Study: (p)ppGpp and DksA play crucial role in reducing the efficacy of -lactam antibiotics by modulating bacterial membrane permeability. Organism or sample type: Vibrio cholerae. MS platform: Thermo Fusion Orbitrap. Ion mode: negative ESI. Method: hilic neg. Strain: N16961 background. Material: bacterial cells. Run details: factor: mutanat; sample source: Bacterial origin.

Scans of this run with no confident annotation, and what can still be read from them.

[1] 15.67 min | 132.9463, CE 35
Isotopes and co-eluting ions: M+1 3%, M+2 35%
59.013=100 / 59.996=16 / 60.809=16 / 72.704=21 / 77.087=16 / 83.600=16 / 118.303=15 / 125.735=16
Best ion formula, uncertain: CH3Cl2O3-. This ion alone may not settle the call. Some main peaks are unassigned, so the spectrum may be mixed.

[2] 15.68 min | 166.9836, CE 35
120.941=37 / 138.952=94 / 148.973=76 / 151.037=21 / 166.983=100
Reads as inorganic or metal-containing ion.

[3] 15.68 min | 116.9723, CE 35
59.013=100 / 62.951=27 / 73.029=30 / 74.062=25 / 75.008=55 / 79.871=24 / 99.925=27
Unassigned.

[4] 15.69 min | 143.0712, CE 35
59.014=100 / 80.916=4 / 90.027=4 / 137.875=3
Likely formula C7H12O3 ([M-H]-, ion C7H11O3-). The spectrum may be mixed.
Fragment ions: 59.014 C2H3O2- loss of C5H8O

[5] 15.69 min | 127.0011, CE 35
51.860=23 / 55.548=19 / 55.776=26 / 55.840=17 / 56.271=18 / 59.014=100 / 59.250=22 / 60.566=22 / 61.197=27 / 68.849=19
Composition C3H4NaO4-; not identified further. This ion alone may not settle the call. Some main peaks are unassigned, so the spectrum may be mixed.

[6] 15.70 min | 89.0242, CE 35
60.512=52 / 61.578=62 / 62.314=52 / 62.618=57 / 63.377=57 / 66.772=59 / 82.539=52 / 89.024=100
Best ion formula, uncertain: C3H5O3-. Possibly formed in the source. Some main peaks are unassigned, so the spectrum may be mixed.

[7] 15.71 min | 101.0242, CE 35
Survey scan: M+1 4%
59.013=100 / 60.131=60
Composition C4H5O3-; not identified further. A better scan would help confirm this.
Fragment ions: 59.013 C2H3O2- loss of C2H2O

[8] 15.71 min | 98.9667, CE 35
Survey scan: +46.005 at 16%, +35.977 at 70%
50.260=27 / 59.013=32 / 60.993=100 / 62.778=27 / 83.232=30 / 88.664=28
Best ion formula, uncertain: CH2ClO3-. What was isolated is the M+2 isotope of that ion.

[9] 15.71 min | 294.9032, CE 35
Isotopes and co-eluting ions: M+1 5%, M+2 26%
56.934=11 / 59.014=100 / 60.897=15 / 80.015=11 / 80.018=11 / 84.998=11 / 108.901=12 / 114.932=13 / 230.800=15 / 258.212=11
Reads as salt cluster ion (C4H6O8ClK2-). A better scan would help confirm this.

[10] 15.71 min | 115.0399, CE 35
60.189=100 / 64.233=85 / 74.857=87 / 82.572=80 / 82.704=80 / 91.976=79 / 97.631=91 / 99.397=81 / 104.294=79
Best ion formula, uncertain: C5H7O3-. A better scan would help confirm this. Some main peaks are unassigned, so the spectrum may be mixed. The spectrum may be mixed.

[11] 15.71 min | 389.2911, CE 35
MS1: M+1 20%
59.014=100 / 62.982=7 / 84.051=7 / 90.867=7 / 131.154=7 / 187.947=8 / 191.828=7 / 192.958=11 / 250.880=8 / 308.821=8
Best ion formula, uncertain: C21H41O6-.
Fragment ions: 59.014 C2H3O2-

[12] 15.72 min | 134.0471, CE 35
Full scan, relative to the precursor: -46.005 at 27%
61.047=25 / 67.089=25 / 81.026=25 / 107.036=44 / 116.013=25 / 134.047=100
Composition C5H4N5-; not identified further.

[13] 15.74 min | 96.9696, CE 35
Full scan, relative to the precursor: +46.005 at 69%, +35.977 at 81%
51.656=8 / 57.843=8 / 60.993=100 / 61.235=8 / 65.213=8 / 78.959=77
Likely formula CH3ClO3 ([M-H]-, ion CH2ClO3-). A better scan would help confirm this.
Fragment ions: 60.993 CHO3- loss of HCl; 78.959 CClO2- loss of H2O
Possible structures (probability): chloromethanetriol, OC(O)(O)Cl as [M-H]-, p=23%; Carbonic acid, O=C(O)O as [M+Cl]-, p=6%; something else, p=71%

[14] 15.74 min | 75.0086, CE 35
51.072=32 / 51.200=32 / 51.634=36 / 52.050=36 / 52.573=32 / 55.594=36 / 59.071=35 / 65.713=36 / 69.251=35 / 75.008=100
Composition C2H3O3-; not identified further. A better scan would help confirm this. Some main peaks are unassigned, so the spectrum may be mixed.

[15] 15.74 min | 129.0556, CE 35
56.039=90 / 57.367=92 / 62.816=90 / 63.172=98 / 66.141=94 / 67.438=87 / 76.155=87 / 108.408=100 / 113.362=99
Best ion formula, uncertain: C6H9O3-. A better scan would help confirm this. Some main peaks are unassigned, so the spectrum may be mixed.

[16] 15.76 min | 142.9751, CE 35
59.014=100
Best ion formula, uncertain: C2H4ClO5-. This ion alone may not settle the call. The spectrum may be mixed.

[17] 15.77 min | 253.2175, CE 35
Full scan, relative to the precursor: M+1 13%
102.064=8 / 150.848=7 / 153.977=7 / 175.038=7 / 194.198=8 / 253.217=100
Best ion formula, uncertain: C16H29O2-.

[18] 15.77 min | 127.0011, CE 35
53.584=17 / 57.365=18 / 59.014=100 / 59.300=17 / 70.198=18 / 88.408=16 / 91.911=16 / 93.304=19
Composition C3H4NaO4-; not identified further. This ion alone may not settle the call. Some main peaks are unassigned, so the spectrum may be mixed.

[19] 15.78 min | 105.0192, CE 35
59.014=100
Composition C3H5O4-; not identified further. A better scan would help confirm this.
Fragment ions: 59.014 C2H3O2- loss of CH2O2

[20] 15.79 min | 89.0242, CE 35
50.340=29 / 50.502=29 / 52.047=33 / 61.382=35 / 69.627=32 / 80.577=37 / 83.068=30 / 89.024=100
Best ion formula, uncertain: C3H5O3-. Possibly formed in the source. Some main peaks are unassigned, so the spectrum may be mixed.

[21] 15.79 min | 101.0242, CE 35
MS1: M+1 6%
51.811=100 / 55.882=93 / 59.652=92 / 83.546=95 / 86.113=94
Composition C4H5O3-; not identified further. A better scan would help confirm this. Some main peaks are unassigned, so the spectrum may be mixed.

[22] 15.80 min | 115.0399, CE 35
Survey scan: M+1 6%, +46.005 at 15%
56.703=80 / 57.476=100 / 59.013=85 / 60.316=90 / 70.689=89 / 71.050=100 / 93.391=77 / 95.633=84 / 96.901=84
Likely formula C5H8O3 ([M-H]-, ion C5H7O3-). Some main peaks are unassigned, so the spectrum may be mixed.

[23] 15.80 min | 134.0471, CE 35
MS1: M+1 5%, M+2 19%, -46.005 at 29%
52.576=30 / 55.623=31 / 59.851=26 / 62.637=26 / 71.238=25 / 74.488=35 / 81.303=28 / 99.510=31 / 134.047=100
Composition C5H4N5-; not identified further. A better scan would help confirm this. Some main peaks are unassigned, so the spectrum may be mixed.

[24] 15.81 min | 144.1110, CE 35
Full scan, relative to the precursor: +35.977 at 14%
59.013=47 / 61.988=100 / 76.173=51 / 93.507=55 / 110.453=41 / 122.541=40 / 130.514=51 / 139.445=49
Composition C8H15O2-; not identified further. What was isolated is the M+1 isotope of that ion.

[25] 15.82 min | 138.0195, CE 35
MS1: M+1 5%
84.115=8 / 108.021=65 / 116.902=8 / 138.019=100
Likely formula C6H5NO3 ([M-H]-, ion C6H4NO3-).

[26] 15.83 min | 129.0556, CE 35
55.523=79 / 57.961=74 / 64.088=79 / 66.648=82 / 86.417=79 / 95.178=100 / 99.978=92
Best ion formula, uncertain: C6H9O3-. Some main peaks are unassigned, so the spectrum may be mixed.

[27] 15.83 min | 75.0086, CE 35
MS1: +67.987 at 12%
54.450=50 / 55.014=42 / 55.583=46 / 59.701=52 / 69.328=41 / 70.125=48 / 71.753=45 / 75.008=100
Composition C2H3O3-; not identified further. A better scan would help confirm this. Some main peaks are unassigned, so the spectrum may be mixed.

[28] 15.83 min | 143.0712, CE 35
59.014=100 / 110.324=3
Likely formula C7H12O3 ([M-H]-, ion C7H11O3-). A better scan would help confirm this. The spectrum may be mixed.
Fragment ions: 59.014 C2H3O2- loss of C5H8O

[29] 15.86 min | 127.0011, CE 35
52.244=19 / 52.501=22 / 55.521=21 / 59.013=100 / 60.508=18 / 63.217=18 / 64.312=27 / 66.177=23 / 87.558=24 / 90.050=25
Composition C3H4NaO4-; not identified further. This ion alone may not settle the call. Some main peaks are unassigned, so the spectrum may be mixed.

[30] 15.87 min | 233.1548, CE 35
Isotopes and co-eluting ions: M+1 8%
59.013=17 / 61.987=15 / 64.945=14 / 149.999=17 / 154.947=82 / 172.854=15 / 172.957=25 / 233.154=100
Best ion formula, uncertain: C15H21O2-. A better scan would help confirm this. Some main peaks are unassigned, so the spectrum may be mixed.
